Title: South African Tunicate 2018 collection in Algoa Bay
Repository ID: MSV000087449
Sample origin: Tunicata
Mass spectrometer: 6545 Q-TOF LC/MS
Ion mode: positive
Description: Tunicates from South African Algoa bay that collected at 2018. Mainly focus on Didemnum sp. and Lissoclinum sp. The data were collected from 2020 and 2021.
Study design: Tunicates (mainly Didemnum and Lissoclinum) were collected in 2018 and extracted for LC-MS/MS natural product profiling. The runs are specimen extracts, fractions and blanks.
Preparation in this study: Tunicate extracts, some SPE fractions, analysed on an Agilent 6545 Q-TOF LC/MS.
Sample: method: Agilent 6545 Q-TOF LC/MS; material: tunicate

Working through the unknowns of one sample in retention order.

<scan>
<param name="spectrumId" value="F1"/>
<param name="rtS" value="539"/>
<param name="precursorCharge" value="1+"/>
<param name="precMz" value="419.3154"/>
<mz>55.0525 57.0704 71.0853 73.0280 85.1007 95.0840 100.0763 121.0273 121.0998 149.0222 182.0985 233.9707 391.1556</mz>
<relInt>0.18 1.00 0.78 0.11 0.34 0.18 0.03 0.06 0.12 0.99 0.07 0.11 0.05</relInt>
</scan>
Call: C26H43O4+; most likely C26H42O4 as [M+H]+. No structure assigned. A better scan would help confirm this.
Chance of each structure for C26H42O4 [M+H]+: Diisononyl phthalate, CC(C)CCCCCCOC(=O)c1ccccc1C(=O)OCCCCCCC(C)C 0.24 | Bis(3,5,5-trimethylhexyl) phthalate, CC(CCOC(=O)c1ccccc1C(=O)OCCC(C)CC(C)(C)C)CC(C)(C)C 0.04 | bis(2,3-dimethylheptan-2-yl) benzene-1,2-dicarboxylate, CCCCC(C)C(C)(C)OC(=O)c1ccccc1C(=O)OC(C)(C)C(C)CCCC 0.03 | CC(C)CCCCCCCOC(=O)c1ccccc1C(=O)OCCCCCC(C)C 0.03 | not listed 0.66
Peak formulas, by exact mass: 57.0704 C4H9+ | 71.0853 C5H11+ | 73.0280 C3H5O2+ | 85.1007 C6H13+

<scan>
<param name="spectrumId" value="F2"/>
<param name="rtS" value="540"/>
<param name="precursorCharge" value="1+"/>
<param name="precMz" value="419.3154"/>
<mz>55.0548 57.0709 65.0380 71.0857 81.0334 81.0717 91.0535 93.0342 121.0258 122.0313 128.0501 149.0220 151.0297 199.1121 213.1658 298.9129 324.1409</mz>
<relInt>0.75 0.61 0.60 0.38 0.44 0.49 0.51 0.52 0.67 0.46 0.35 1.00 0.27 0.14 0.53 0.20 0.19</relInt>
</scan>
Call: C26H43O4+; most likely C26H42O4 as [M+H]+. No structure assigned.

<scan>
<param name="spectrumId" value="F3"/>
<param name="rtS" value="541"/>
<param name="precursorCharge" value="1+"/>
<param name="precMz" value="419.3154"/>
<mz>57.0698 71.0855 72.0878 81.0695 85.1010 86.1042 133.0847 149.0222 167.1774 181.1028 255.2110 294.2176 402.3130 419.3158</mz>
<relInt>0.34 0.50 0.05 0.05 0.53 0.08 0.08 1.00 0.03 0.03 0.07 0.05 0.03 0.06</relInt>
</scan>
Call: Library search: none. No formula scored well. By mass alone: 85.1010 C6H13+, 71.0855 C5H11+, 57.0698 C4H9+.

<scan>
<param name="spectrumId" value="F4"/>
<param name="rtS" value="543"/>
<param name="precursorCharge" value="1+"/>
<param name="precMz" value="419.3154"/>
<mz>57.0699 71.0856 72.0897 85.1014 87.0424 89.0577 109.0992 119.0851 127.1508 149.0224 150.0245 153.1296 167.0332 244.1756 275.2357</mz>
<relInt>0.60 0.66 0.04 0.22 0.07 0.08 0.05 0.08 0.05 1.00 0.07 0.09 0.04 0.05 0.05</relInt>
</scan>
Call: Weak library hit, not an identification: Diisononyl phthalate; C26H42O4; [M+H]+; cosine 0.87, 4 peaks. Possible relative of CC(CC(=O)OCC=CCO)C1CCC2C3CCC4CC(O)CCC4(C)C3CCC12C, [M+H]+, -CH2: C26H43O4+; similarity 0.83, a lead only. Ranked ion formulas (unconfirmed): C26H43O4+ 0.85. If C26H43O4+: fragments: 275.2357 C19H31O+, 167.0332 C8H7O4+, 149.0224 C8H5O3+, 119.0851 C9H11+, 85.1014 C6H13+, 71.0856 C5H11+, 57.0699 C4H9+.

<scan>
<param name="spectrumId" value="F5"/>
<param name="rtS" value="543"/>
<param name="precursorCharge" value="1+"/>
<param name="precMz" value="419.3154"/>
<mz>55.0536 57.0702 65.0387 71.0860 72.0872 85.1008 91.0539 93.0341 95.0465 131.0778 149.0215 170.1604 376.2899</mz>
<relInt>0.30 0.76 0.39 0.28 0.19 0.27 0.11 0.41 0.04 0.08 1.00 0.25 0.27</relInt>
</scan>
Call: [M+H]+ of C26H42O4; a weak lead is Diisononyl phthalate, CC(C)CCCCCCOC(=O)c1ccccc1C(=O)OCCCCCCC(C)C or something close to it.
Chance of each structure for C26H42O4 [M+H]+: Diisononyl phthalate, CC(C)CCCCCCOC(=O)c1ccccc1C(=O)OCCCCCCC(C)C 0.56 | CC(C)CCCCCCCOC(=O)c1ccccc1C(=O)OCCCCCC(C)C 0.06 | Dinonyl phthalate, CCCCCCCCCOC(=O)c1ccccc1C(=O)OCCCCCCCCC 0.05 | Bis(3,5,5-trimethylhexyl) phthalate, CC(CCOC(=O)c1ccccc1C(=O)OCCC(C)CC(C)(C)C)CC(C)(C)C 0.05 | CC(C)CCCCCCCCOC(=O)c1ccccc1C(=O)OCCCCC(C)C 0.04 | not listed 0.24
Peak formulas, by exact mass: 55.0536 C4H7+ | 57.0702 C4H9+ | 65.0387 C5H5+ | 71.0860 C5H11+ | 85.1008 C6H13+ | 91.0539 C7H7+ | 93.0341 C6H5O+

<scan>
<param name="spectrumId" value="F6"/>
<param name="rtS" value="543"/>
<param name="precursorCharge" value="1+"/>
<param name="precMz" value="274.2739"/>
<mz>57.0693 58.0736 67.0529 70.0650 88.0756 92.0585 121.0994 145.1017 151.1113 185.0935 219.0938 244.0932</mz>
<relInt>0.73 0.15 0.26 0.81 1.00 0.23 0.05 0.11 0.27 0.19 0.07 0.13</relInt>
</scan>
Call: C16H36NO2+; most likely C16H35NO2 as [M+H]+. No structure assigned. Class: Fatty Acyls. A better scan would help confirm this.
Chance of each structure: Lauryldiethanolamine, CCCCCCCCCCCCN(CCO)CCO as [M+H]+ 0.39 | Palmitic acid, CCCCCCCCCCCCCCCC(=O)O as [M+NH4]+ 0.07 | Ethyl myristate, CCCCCCCCCCCCCC(=O)OCC as [M+NH4]+ 0.03 | not listed 0.51
Peak formulas, by exact mass: 57.0693 C4H9+ | 70.0650 C4H8N+ | 88.0756 C4H10NO+

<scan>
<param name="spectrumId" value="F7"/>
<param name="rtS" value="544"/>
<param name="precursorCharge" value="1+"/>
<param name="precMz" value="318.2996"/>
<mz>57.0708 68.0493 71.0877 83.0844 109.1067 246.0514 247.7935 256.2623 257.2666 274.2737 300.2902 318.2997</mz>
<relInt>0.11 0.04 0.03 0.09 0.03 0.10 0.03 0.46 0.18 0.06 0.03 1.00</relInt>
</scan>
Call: C18H40NO3+; most likely C18H39NO3 as [M+H]+. No structure assigned.
Chance of each structure: 2-hydroxyoctadecanoate, CCCCCCCCCCCCCCCCC(O)C(=O)O as [M+NH4]+ 0.11 | N,N-bis(1-hydroxyethyl)tetradecan-1-amine oxide, CCCCCCCCCCCCCC[N+]([O-])(C(C)O)C(C)O as [M+H]+ 0.05 | 10(S)-Hydroxyoctadecanoic acid, CCCCCCCCC(O)CCCCCCCCC(=O)O as [M+NH4]+ 0.04 | not listed 0.80
Peak formulas, by exact mass: 57.0708 C4H9+ | 68.0493 C4H6N+ | 256.2623 C16H34NO+ | 274.2737 C16H36NO2+ | 300.2902 C18H38NO2+ | 318.2997 C18H40NO3+ (precursor)

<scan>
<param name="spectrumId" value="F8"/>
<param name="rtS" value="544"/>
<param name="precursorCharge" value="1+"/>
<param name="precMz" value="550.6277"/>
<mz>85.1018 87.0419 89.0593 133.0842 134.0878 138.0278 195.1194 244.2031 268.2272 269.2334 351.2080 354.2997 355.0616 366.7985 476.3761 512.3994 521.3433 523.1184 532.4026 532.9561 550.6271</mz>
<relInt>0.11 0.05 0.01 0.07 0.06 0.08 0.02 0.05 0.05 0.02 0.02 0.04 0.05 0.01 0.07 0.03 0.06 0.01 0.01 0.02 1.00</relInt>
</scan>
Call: Tentative composition C38H80N+.

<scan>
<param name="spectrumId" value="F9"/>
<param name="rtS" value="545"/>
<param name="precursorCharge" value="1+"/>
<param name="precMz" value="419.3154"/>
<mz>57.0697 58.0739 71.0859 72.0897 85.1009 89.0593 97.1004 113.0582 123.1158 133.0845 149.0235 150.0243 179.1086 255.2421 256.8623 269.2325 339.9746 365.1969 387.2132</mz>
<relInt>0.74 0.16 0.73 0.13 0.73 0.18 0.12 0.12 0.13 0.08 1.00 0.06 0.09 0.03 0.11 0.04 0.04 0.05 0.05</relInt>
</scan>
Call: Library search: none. Ranked ion formulas (unconfirmed): C26H43O4+ 0.83. Top candidate: [M+H]+ of C26H42O4. If C26H43O4+: fragment formulas: 149.0235 C8H5O3+, 123.1158 C9H15+, 97.1004 C7H13+, 85.1009 C6H13+, 71.0859 C5H11+, 57.0697 C4H9+.

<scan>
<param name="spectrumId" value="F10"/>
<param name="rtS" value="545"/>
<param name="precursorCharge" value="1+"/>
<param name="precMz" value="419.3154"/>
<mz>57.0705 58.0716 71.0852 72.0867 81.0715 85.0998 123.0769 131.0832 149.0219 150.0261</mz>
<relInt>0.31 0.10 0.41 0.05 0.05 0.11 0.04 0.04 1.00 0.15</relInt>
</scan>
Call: The ion is C26H43O4+. A better scan would help confirm this.

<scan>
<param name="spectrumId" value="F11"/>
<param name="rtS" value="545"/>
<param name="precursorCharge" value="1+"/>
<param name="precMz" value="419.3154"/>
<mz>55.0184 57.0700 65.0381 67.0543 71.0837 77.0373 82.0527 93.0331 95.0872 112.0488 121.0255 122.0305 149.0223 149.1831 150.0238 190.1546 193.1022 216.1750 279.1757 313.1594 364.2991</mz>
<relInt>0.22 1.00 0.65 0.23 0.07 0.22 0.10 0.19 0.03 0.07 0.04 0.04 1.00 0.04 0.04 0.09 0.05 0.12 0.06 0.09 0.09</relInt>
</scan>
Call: C26H43O4+; most likely C26H42O4 as [M+H]+. No structure assigned. A better scan would help confirm this.
Chance of each structure for C26H42O4 [M+H]+: Diisononyl phthalate, CC(C)CCCCCCOC(=O)c1ccccc1C(=O)OCCCCCCC(C)C 0.10 | Maxacalcitol, C=C1C(=CC=C2CCCC3(C)C2CCC3C(C)OCCC(C)(C)O)CC(O)CC1O 0.04 | Octyl decyl phthalate, CCCCCCCCCCOC(=O)c1ccccc1C(=O)OCCCCCCCC 0.03 | not listed 0.83
Peak formulas, by exact mass: 55.0184 C3H3O+ | 57.0700 C4H9+ | 65.0381 C5H5+ | 67.0543 C5H7+ | 93.0331 C6H5O+ | 149.0223 C8H5O3+ | 193.1022 C15H13+

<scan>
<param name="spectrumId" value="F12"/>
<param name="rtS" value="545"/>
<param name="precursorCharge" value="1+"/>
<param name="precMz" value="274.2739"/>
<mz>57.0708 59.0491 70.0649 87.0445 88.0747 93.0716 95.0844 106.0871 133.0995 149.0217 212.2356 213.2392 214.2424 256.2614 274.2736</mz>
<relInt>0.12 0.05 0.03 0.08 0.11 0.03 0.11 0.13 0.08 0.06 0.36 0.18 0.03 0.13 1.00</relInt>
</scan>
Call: The ion is C16H36NO2+. A better scan would help confirm this.

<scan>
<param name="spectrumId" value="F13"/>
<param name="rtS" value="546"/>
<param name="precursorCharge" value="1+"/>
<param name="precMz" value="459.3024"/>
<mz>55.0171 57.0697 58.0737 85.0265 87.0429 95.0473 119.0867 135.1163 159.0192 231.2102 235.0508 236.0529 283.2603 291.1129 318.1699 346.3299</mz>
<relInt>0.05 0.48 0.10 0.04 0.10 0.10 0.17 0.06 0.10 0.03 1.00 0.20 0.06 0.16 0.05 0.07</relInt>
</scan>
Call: C28H44O3P+; most likely C28H43O3P as [M+H]+. No structure assigned. A better scan would help confirm this.
Chance of each structure for C28H43O3P [M+H]+: bis(2,4-ditert-butylphenyl) hydrogen phosphite, CC(C)(C)c1ccc(OP(O)Oc2ccc(C(C)(C)C)cc2C(C)(C)C)c(C(C)(C)C)c1 0.44 | bis(3,5-ditert-butylphenyl) hydrogen phosphite, CC(C)(C)c1cc(OP(O)Oc2cc(C(C)(C)C)cc(C(C)(C)C)c2)cc(C(C)(C)C)c1 0.03 | bis(3,4-ditert-butylphenyl) hydrogen phosphite, CC(C)(C)c1ccc(OP(O)Oc2ccc(C(C)(C)C)c(C(C)(C)C)c2)cc1C(C)(C)C 0.03 | not listed 0.50
Peak formulas, by exact mass: 57.0697 C4H9+ | 135.1163 C10H15+ | 235.0508 C12H12O3P+ | 291.1129 C16H20O3P+

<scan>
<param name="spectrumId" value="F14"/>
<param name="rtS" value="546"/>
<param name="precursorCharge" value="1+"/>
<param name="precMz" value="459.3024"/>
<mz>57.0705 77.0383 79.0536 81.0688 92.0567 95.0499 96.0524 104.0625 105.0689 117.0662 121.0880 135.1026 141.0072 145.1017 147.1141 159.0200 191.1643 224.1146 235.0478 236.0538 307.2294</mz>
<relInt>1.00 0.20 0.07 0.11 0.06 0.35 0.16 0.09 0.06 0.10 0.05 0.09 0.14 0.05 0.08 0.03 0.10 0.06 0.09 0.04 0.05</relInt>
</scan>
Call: Tentative composition C28H44O3P+. A better scan would help confirm this.
Chance of each structure for C28H43O3P [M+H]+: bis(2,4-ditert-butylphenyl) hydrogen phosphite, CC(C)(C)c1ccc(OP(O)Oc2ccc(C(C)(C)C)cc2C(C)(C)C)c(C(C)(C)C)c1 0.32 | not listed 0.68
Peak formulas, by exact mass: 57.0705 C4H9+ | 77.0383 C6H5+ | 79.0536 C6H7+ | 81.0688 C6H9+ | 105.0689 C8H9+ | 145.1017 C11H13+

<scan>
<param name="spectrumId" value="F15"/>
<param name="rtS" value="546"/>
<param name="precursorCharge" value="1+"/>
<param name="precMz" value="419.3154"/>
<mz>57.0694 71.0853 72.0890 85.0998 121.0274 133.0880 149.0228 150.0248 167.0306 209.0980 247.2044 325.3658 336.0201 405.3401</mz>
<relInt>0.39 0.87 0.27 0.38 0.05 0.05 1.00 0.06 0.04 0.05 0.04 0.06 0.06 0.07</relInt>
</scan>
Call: C26H43O4+; most likely C26H42O4 as [M+H]+. No structure assigned. Class: Benzene and substituted derivatives. A better scan would help confirm this.
Chance of each structure for C26H42O4 [M+H]+: Diisononyl phthalate, CC(C)CCCCCCOC(=O)c1ccccc1C(=O)OCCCCCCC(C)C 0.27 | Octyl decyl phthalate, CCCCCCCCCCOC(=O)c1ccccc1C(=O)OCCCCCCCC 0.04 | not listed 0.69
Peak formulas, by exact mass: 57.0694 C4H9+ | 71.0853 C5H11+ | 121.0274 C7H5O2+ | 149.0228 C8H5O3+ | 247.2044 C17H27O+

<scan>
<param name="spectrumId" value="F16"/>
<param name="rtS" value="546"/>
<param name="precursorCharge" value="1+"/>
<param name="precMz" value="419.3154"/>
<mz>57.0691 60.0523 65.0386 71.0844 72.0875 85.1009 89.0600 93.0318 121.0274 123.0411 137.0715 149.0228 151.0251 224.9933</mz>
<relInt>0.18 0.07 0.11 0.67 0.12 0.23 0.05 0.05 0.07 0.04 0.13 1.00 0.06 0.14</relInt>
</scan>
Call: [M+H]+ of C26H42O4; a weak lead is Diisononyl phthalate, CC(C)CCCCCCOC(=O)c1ccccc1C(=O)OCCCCCCC(C)C or something close to it. Class: Benzene and substituted derivatives. A better scan would help confirm this.
Chance of each structure for C26H42O4 [M+H]+: Diisononyl phthalate, CC(C)CCCCCCOC(=O)c1ccccc1C(=O)OCCCCCCC(C)C 0.13 | Dinonyl phthalate, CCCCCCCCCOC(=O)c1ccccc1C(=O)OCCCCCCCCC 0.04 | CC(C)CCCCCCCOC(=O)c1ccccc1C(=O)OCCCCCC(C)C 0.03 | bis(2,6-dimethylheptyl) benzene-1,2-dicarboxylate, CC(C)CCCC(C)COC(=O)c1ccccc1C(=O)OCC(C)CCCC(C)C 0.03 | not listed 0.77
Peak formulas, by exact mass: 57.0691 C4H9+ | 65.0386 C5H5+ | 85.1009 C6H13+ | 121.0274 C7H5O2+ | 149.0228 C8H5O3+

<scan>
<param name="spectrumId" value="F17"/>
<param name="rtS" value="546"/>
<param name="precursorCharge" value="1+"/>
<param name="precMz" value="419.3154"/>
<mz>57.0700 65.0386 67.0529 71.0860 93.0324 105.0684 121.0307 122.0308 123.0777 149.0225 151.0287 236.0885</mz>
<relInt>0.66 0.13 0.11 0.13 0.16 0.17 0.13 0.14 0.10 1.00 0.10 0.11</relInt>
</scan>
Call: C26H43O4+; most likely C26H42O4 as [M+H]+. No structure assigned. A better scan would help confirm this.
Chance of each structure for C26H42O4 [M+H]+: Diisononyl phthalate, CC(C)CCCCCCOC(=O)c1ccccc1C(=O)OCCCCCCC(C)C 0.13 | Maxacalcitol, C=C1C(=CC=C2CCCC3(C)C2CCC3C(C)OCCC(C)(C)O)CC(O)CC1O 0.07 | CCCC(C)(C)CCCOC(=O)c1ccccc1C(=O)OCCCC(C)CC(C)C 0.03 | Octyl decyl phthalate, CCCCCCCCCCOC(=O)c1ccccc1C(=O)OCCCCCCCC 0.03 | not listed 0.74
Peak formulas, by exact mass: 57.0700 C4H9+ | 65.0386 C5H5+ | 71.0860 C5H11+ | 149.0225 C8H5O3+

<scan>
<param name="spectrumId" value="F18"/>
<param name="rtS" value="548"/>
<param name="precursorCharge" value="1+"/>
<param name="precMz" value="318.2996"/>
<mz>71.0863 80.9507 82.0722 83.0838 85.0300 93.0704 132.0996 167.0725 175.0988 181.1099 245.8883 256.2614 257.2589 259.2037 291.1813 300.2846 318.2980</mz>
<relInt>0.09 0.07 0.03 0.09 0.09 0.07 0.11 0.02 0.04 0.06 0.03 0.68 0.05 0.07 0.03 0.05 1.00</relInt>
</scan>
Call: The ion is C18H40NO3+.

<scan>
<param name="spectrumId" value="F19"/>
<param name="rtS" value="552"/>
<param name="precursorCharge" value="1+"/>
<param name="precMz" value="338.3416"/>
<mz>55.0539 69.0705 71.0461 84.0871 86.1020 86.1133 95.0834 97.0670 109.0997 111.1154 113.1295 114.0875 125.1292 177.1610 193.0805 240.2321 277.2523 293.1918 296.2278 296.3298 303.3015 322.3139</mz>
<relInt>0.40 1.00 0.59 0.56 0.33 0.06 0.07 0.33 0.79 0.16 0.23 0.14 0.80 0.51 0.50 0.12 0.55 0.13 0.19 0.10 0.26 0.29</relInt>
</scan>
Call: Tentative composition C22H44NO+. Much of the strong signal is not assigned to this ion.

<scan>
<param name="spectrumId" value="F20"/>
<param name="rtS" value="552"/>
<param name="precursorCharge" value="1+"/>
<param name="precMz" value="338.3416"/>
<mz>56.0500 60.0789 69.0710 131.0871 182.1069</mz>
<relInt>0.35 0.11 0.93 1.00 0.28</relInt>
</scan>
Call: The ion is C22H44NO+. A better scan would help confirm this. Much of the strong signal is not assigned to this ion.

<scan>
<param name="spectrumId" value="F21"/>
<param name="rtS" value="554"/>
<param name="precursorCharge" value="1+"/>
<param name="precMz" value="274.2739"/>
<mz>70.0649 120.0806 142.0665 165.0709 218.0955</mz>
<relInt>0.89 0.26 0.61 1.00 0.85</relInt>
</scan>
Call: The ion is C16H36NO2+. A better scan would help confirm this. Much of the strong signal is not assigned to this ion.

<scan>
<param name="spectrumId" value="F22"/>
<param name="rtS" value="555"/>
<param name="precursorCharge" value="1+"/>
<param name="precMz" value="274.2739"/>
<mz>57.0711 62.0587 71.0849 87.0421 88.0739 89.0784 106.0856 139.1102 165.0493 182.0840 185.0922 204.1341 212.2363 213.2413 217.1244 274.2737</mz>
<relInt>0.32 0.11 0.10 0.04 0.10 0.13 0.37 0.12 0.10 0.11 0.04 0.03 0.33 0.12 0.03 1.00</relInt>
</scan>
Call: The ion is C16H36NO2+. A better scan would help confirm this.
